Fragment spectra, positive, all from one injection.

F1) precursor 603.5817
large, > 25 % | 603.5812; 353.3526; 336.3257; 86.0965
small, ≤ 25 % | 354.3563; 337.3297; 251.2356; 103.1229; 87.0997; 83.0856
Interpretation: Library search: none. Formula candidates: C39H75N2O2+ 0.81. If right, neutral C39H74N2O2, [M+H]+. Assuming C39H75N2O2+: main product ions: 353.3526 C22H45N2O+, 336.3257 C22H42NO+, 103.1229 C5H15N2+, 86.0965 C5H12N+. RT 21.6 min.

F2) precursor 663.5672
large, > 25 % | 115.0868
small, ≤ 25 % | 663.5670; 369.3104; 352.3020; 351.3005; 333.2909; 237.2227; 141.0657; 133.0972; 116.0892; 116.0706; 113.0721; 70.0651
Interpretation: Likely formula C40H74N2O5 ([M+H]+, ion C40H75N2O5+). Estimated probability 0.93. RT 21.7 min.
Peak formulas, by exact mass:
- 663.5670 = precursor
- 369.3104 = C21H41N2O3+
- 351.3005 = C21H39N2O2+
- 116.0706 = C5H10NO2+
- 115.0868 = C5H11N2O+
- 70.0651 = C4H8N+
Structure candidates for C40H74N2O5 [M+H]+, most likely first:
- CCCCCCCC=CCCCCCCCC(=O)OC(C=CCCCCCCCC)CCCCCCC(=O)NC(CCCN)C(=O)O, p=8%
- CCCCCC=CCC=CCCCCCCCC(=O)OC(CCCCCCCC)CCCCCCCC(=O)NC(CCCN)C(=O)O, p=4%
- CCCCCC=CCC=CCCCCCCCCCCCC(=O)OC(CCCCCC)CCCCCC(=O)NC(CCCN)C(=O)O, p=3%
- other, p=85%

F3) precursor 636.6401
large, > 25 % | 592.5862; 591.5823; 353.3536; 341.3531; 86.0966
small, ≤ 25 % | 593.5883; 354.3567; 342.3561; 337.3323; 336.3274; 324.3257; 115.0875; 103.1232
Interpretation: Best ion formula, uncertain: C40H82N3O2+. Estimated probability 0.55. RT 22.1 min.
Peak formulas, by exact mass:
- 591.5823 = C38H75N2O2+ (loss of C2H7N)
- 353.3536 = C22H45N2O+
- 341.3531 = C21H45N2O+
- 336.3274 = C22H42NO+
- 324.3257 = C21H42NO+
- 115.0875 = C5H11N2O+
- 103.1232 = C5H15N2+
- 86.0966 = C5H12N+

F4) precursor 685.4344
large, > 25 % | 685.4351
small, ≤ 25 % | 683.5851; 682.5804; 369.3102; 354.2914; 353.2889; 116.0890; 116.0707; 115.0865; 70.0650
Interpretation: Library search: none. Formula: undetermined. Low-mass fragments fit 116.0707 C5H10NO2+, 115.0865 C5H11N2O+, 70.0650 C4H8N+. RT 22.5 min.

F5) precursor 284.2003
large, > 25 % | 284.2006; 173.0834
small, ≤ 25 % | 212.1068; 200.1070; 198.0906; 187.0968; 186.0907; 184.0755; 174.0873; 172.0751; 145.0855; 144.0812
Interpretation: Tentatively 3-methyl-2-[(E)-non-2-enyl]-1H-quinolin-4-one, CCCCCCC=CCc1[nH]c2ccccc2c(=O)c1C (C19H25NO, [M+H]+). Likely class: Quinolines and derivatives. Estimated probability 0.62. RT 22.7 min.
Peak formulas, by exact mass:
- 284.2006 = precursor
- 200.1070 = C13H14NO+ (loss of C6H12)
- 198.0906 = C13H12NO+ (loss of C6H14)
- 186.0907 = C12H12NO+ (loss of C7H14)
- 184.0755 = C12H10NO+
- 173.0834 = C11H11NO+•
- 172.0751 = C11H10NO+
- 144.0812 = C10H10N+
Structure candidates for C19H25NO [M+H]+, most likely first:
- 3-methyl-2-[(E)-non-2-enyl]-1H-quinolin-4-one, CCCCCCC=CCc1[nH]c2ccccc2c(=O)c1C, p=62%
- 2-methyl-3-[(Z)-non-2-enyl]-1H-quinolin-4-one, CCCCCCC=CCc1c(C)[nH]c2ccccc2c1=O, p=6%
- other, p=32%

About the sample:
Species: Burkholderia
Mass spectrometer: impact
Preparation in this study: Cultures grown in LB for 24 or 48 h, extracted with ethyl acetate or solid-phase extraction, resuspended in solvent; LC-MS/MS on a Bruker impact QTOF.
Time: 48 h
Medium: LB
Extract: ethyl acetate
Title: Burkholderia trimethoprim LB
MassIVE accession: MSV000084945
